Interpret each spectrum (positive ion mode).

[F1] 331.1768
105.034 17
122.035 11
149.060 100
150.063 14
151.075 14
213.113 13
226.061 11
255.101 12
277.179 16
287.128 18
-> Tentative composition C17H23N4O3+. Elutes at 200 s.
Fragment ions: 105.034 = C7H5O+ | 122.035 = C5H4N3O+ | 149.060 = C9H9O2+ | 151.075 = C9H11O2+ | 213.113 = C12H13N4+
Structure candidates for C17H22N4O3 [M+H]+, most likely first: 45% CCCc1nn(C)c(C(N)=O)c1NC(=O)c1ccccc1OCC | 55% something else

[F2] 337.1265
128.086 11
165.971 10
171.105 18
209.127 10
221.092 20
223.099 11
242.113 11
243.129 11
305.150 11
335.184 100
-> Tentative composition C15H22NaO7+. This spectrum alone may not be enough to confirm it. Elutes at 200 s.

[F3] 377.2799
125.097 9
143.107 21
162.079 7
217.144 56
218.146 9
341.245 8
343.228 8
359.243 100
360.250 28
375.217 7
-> Tentative composition C22H37N2O3+. Elutes at 236 s.
Fragment ions: 125.097 = C8H13O+ | 143.107 = C8H15O2+ | 360.250 = C22H34NO3+

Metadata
Species: Homo sapiens
Mass spectrometer: maXis
Material: skin swab
Project: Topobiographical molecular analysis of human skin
